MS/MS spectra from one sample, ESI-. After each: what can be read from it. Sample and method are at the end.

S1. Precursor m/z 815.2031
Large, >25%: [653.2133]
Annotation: Composition C38H39O20-; not identified further. This scan alone may not settle the call. Elutes at 44.5 min. Collision energy 35.

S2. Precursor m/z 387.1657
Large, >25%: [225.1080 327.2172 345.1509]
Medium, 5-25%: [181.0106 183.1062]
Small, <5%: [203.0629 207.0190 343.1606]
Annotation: Tentative composition C18H27O9-. Some main peaks are unassigned, so the spectrum may be mixed. Elutes at 44.7 min. Collision energy 35.

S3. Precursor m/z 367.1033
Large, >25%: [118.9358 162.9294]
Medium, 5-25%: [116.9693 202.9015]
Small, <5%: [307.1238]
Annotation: Tentative composition C17H19O9-. This scan alone may not settle the call. Some main peaks are unassigned, so the spectrum may be mixed. Elutes at 45.2 min. Collision energy 35.

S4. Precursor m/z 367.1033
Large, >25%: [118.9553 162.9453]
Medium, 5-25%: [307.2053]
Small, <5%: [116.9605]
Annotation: Tentative composition C17H19O9-. This scan alone may not settle the call. Some main peaks are unassigned, so the spectrum may be mixed. Elutes at 45.2 min. Collision energy 35.

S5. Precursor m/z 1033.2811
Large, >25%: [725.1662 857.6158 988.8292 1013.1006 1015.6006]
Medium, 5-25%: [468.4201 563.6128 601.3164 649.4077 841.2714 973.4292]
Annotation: Tentative composition C47H53O26-. Some main peaks are unassigned, so the spectrum may be mixed. Elutes at 45.3 min. Collision energy 35.

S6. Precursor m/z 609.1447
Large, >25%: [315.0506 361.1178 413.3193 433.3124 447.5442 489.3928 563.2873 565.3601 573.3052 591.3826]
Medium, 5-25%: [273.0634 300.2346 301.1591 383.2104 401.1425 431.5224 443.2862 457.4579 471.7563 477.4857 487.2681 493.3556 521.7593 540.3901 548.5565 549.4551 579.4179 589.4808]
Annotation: Tentative composition C27H29O16-. Some main peaks are unassigned, so the spectrum may be mixed. Elutes at 45.3 min. Collision energy 35.

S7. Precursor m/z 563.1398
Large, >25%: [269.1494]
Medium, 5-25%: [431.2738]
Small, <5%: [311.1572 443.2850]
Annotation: Composition C26H27O14-; not identified further. This scan alone may not settle the call. Some main peaks are unassigned, so the spectrum may be mixed. Elutes at 45.3 min. Collision energy 35.

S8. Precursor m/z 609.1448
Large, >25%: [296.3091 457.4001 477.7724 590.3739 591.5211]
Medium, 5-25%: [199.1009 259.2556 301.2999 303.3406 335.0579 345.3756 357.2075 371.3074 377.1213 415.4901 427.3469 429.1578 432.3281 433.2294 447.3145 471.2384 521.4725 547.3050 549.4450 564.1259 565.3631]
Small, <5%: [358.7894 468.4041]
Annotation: Tentative composition C27H29O16-. Some main peaks are unassigned, so the spectrum may be mixed. Elutes at 45.4 min. Collision energy 35.

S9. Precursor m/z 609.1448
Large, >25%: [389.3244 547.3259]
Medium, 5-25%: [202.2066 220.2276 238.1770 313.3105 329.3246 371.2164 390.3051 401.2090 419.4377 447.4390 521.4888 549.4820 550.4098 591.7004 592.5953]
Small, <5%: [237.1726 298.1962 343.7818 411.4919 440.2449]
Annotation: Tentative composition C27H29O16-. This scan alone may not settle the call. Some main peaks are unassigned, so the spectrum may be mixed. Elutes at 45.5 min. Collision energy 35.

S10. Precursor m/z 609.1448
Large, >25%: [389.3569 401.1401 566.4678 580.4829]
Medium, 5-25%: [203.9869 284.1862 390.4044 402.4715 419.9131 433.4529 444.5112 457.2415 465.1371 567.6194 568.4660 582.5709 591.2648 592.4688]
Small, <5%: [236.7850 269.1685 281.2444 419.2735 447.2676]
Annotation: Tentative composition C27H29O16-. This scan alone may not settle the call. Some main peaks are unassigned, so the spectrum may be mixed. Elutes at 45.5 min. Collision energy 35.

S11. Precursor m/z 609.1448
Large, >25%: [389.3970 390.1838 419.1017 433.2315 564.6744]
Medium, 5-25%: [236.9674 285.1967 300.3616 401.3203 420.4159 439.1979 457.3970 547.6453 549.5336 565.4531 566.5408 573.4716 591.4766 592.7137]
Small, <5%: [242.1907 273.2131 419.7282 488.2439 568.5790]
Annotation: Tentative composition C27H29O16-. Some main peaks are unassigned, so the spectrum may be mixed. Elutes at 45.5 min. Collision energy 35.

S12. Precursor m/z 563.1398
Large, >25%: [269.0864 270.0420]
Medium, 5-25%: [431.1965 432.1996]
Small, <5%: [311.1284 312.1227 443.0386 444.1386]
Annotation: Tentative composition C26H27O14-. This scan alone may not settle the call. Elutes at 45.5 min. Collision energy 35.

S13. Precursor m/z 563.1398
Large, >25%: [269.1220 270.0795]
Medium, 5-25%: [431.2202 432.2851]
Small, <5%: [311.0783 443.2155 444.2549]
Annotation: Tentative composition C26H27O14-. This scan alone may not settle the call. Elutes at 45.6 min. Collision energy 35.

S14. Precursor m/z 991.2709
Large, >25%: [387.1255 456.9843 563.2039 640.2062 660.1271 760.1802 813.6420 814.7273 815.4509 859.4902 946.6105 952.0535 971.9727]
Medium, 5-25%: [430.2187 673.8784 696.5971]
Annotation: Tentative composition C45H51O25-. This scan alone may not settle the call. Some main peaks are unassigned, so the spectrum may be mixed. Elutes at 45.6 min. Collision energy 35.

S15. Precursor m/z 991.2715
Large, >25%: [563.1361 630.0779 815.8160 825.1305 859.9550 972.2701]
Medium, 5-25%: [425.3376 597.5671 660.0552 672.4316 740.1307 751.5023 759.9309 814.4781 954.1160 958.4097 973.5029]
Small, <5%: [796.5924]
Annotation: Tentative composition C45H51O25-. This scan alone may not settle the call. Some main peaks are unassigned, so the spectrum may be mixed. Elutes at 45.6 min. Collision energy 35.

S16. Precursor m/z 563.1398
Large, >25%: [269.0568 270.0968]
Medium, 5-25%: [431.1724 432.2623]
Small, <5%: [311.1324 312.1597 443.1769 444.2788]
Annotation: Tentative composition C26H27O14-. This ion alone may not settle the call. Some main peaks are unassigned, so the spectrum may be mixed. Elutes at 45.6 min. Collision energy 35.

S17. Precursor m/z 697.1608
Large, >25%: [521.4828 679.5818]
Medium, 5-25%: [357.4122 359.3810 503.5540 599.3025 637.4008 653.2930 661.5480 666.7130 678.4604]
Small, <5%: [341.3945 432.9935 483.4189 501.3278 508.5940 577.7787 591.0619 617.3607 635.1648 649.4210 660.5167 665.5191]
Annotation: Tentative composition C30H33O19-. Some main peaks are unassigned, so the spectrum may be mixed. Elutes at 45.6 min. Collision energy 35.

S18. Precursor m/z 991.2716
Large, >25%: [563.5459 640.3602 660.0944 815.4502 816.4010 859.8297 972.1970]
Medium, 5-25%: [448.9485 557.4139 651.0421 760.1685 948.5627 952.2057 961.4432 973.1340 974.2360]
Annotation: Ion C45H51O25-, likely [M+CH3COO]- of C43H48O23; structure open. Some main peaks are unassigned, so the spectrum may be mixed. Elutes at 45.6 min. Collision energy 35.

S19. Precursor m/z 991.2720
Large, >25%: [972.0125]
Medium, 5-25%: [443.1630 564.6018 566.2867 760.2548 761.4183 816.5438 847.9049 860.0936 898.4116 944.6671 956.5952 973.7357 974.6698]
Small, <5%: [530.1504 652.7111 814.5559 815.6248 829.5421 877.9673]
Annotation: Ion C45H51O25-, likely [M+CH3COO]- of C43H48O23; structure open. Some main peaks are unassigned, so the spectrum may be mixed. Elutes at 45.7 min. Collision energy 35.

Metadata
Listed for the study as a whole: Petroselinum crispum, blank sample
MS platform: LTQ-FT (Thermo Fisher Scientific)
Sample metadata: cultivar: Paramount; tissue: shoot; treatment: cultivation shelf grown, 15N labeled
Title: LC-MS analysis of parsley
Repository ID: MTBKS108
